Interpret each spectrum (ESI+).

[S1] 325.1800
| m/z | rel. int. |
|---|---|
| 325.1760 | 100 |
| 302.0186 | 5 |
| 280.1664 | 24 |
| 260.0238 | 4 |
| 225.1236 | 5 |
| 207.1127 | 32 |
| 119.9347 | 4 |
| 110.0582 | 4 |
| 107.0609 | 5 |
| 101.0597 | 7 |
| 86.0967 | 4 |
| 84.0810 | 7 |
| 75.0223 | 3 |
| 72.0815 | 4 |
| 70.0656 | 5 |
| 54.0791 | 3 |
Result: Small ions: 107.0609 C6H7N2+, 101.0597 C5H9O2+, 86.0967 C5H12N+, 84.0810 C5H10N+, 70.0656 C4H8N+. Often a marker: 84.0810 (lysine or pipecolate immonium); isomers are possible. Observed at 114 s.

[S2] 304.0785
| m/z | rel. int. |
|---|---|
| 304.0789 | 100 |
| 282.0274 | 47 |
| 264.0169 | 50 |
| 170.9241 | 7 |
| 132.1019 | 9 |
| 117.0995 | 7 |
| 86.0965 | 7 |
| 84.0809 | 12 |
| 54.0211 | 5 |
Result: Small ions: 132.1019 C6H14NO2+, 86.0965 C5H12N+, 84.0809 C5H10N+. Often a marker: 84.0809 (lysine or pipecolate immonium); isomers are possible. Observed at 108 s.

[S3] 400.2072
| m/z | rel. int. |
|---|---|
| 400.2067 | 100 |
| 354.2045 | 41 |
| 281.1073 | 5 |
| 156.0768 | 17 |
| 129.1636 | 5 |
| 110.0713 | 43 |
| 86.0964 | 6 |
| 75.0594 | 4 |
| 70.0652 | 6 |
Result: Ion formula probably C18H30N3O7+. Another ion of the same compound would help confirm this. Observed at 116 s.

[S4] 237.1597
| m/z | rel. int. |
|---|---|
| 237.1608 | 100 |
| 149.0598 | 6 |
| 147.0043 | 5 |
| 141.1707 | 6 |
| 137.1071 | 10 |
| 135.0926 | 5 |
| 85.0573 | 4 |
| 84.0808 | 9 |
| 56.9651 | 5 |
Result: Ion formula probably C13H21N2O2+. Observed at 116 s.

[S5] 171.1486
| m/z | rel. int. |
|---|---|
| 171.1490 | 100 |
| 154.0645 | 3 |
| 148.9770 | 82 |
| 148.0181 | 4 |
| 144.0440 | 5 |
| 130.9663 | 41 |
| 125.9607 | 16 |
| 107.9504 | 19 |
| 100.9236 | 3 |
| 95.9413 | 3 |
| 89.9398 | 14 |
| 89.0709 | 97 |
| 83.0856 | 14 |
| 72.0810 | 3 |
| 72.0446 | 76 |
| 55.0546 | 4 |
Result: [M+H]+ of C9H18N2O; best candidate, uncertain: 3-Cyclohexyl-1,1-dimethylurea, CN(C)C(=O)NC1CCCCC1. Observed at 104 s.
Candidates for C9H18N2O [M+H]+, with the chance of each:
  3-Cyclohexyl-1,1-dimethylurea, CN(C)C(=O)NC1CCCCC1 (60%)
  not listed (40%)

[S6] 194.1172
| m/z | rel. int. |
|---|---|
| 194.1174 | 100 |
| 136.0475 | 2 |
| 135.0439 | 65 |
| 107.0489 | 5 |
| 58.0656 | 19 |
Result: C11H16NO2+; most likely C11H16NO2 as [M]+. No structure assigned. Observed at 98 s.
Candidates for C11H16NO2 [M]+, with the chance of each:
  (4-carboxyphenyl)methyl-trimethylazanium, C[N+](C)(C)Cc1ccc(C(=O)O)cc1 (50%)
  (3-carboxyphenyl)methyl-trimethylazanium, C[N+](C)(C)Cc1cccc(C(=O)O)c1 (6%)
  not listed (44%)

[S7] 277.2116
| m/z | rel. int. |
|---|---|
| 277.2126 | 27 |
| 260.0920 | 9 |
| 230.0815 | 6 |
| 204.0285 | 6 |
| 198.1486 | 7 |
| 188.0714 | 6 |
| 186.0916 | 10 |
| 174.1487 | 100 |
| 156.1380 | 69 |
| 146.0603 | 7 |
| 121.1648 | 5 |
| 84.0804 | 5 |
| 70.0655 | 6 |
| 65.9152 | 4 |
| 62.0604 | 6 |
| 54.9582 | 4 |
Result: Ion formula probably C13H29N2O4+. Observed at 110 s.

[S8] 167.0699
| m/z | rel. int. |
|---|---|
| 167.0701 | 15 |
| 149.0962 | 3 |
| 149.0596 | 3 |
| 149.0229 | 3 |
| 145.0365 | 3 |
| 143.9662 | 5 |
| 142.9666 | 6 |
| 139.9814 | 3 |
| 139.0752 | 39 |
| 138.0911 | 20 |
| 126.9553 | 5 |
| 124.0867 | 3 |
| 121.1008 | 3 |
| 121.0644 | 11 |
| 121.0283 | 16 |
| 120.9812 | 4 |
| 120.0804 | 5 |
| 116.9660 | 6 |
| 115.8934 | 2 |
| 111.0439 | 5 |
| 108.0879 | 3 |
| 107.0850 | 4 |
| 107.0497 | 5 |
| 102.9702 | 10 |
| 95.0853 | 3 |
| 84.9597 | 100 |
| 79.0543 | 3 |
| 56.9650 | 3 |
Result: C9H11O3+; most likely C9H10O3 as [M+H]+. No structure assigned. Some main peaks are unassigned, so the spectrum may be mixed. Observed at 108 s.

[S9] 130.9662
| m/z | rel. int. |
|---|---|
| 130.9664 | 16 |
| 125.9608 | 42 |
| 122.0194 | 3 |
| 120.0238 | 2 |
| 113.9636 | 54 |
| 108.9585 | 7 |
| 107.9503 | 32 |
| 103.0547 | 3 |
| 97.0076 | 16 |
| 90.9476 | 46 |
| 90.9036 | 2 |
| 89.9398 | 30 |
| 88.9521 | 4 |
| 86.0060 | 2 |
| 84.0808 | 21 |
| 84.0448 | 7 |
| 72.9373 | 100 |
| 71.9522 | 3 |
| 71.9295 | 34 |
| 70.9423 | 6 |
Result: Likely inorganic or metal-containing ion. Observed at 110 s.

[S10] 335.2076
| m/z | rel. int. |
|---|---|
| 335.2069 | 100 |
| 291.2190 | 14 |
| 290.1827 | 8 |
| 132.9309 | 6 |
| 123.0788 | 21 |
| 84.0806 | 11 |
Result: C17H27N4O3+; most likely C17H26N4O3 as [M+H]+. No structure assigned. This scan alone may not settle the call. Observed at 118 s.

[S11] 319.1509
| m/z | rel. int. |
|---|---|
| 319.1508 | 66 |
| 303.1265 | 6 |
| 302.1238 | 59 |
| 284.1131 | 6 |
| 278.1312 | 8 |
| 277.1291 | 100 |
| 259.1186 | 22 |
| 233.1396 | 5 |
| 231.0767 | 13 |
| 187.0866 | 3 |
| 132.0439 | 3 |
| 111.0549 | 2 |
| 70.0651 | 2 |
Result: Ion formula probably C14H19N6O3+. Observed at 113 s.

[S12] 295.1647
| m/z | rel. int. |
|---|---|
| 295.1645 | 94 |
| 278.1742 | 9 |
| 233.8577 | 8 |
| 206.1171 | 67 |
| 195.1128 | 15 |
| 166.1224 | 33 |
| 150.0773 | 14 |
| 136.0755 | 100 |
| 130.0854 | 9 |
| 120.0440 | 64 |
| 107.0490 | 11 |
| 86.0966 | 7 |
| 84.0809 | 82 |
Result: C15H23N2O4+; most likely C15H22N2O4 as [M+H]+. No structure assigned. Observed at 115 s.
Candidates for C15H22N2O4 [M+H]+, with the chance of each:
  2-(6-aminohexanoylamino)-3-(4-hydroxyphenyl)propanoic acid, NCCCCCC(=O)NC(Cc1ccc(O)cc1)C(=O)O (12%)
  not listed (88%)

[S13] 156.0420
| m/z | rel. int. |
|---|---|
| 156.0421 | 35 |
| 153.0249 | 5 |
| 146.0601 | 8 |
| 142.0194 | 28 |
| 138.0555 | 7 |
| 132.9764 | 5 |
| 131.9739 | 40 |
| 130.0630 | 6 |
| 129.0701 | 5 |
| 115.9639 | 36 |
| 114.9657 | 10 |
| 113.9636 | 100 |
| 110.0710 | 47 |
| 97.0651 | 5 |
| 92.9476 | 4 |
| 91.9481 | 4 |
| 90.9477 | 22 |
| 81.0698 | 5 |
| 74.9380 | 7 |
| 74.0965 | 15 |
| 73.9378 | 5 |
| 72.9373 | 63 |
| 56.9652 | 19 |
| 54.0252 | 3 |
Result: Ion formula probably C8H7NNaO+. Another ion of the same compound would help confirm this. Some main peaks are unassigned, so the spectrum may be mixed. Observed at 109 s.

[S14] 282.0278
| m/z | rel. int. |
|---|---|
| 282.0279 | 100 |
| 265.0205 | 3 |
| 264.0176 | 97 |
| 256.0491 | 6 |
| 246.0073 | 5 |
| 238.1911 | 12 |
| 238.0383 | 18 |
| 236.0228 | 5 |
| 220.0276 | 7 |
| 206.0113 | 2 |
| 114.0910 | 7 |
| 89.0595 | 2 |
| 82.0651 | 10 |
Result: Tentative formulas, best first: C8H12NO8S+ (score 0.79, explains 77%). Top candidate: [M+H]+ of C8H11NO8S. Neutral losses: H2O to 264.0176, CO2 to 238.0383. Small ions: 82.0651 C5H8N+. Observed at 101 s.

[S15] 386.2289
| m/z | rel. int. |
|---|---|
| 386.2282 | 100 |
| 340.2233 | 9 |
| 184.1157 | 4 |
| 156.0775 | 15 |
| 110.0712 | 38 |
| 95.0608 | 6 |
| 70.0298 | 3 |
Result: Ion formula probably C18H32N3O6+. Observed at 101 s.

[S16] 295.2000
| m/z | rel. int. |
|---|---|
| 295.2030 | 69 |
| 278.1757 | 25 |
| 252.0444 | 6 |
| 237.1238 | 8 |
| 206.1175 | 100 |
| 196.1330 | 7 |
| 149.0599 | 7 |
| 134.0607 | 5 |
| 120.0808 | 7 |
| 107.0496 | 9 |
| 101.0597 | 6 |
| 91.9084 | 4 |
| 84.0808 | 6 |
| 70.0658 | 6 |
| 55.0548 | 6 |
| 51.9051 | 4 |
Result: Ion formula probably C16H27N2O3+. This scan alone may not settle the call. Observed at 100 s.

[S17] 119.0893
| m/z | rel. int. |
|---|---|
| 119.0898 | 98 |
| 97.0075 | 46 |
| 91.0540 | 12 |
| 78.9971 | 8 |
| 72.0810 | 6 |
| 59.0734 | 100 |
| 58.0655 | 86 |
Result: No annotation. Observed at 105 s.

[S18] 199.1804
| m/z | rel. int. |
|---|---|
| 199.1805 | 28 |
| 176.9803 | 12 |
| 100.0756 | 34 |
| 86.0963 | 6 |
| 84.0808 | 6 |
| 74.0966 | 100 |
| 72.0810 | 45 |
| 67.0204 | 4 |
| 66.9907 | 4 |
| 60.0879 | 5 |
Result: C11H23N2O+; most likely C11H22N2O as [M+H]+. No structure assigned. Observed at 105 s.
Candidates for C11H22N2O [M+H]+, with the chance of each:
  3-cyclohexyl-1,1-diethylurea, CCN(CC)C(=O)NC1CCCCC1 (26%)
  not listed (74%)

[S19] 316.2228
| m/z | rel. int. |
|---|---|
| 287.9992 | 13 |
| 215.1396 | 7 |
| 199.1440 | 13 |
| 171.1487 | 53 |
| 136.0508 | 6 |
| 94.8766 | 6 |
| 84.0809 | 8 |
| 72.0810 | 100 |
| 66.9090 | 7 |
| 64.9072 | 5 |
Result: [M+H]+ of C15H29N3O4; probably CC(C)C(N)C(=O)NC(C(=O)NC(C(=O)O)C(C)C)C(C)C or a near isomer. Likely class: Polypeptides. Observed at 106 s.
Candidates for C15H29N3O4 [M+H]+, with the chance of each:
  CC(C)C(N)C(=O)NC(C(=O)NC(C(=O)O)C(C)C)C(C)C (74%)
  not listed (26%)

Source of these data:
Sample origin: Mus musculus
Acquired on: Q Exactive
Time: pre sleep deprivation
Strain: C57BL/6N
Latitude and longitude as deposited: 42.06 N, 87.67 W
Extract: methanol-water (1:1)
Material: stool
Treatment: BBS (control)
Method: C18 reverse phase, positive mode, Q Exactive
Sleep: ad libitum
Project: ONR Primary - Stool
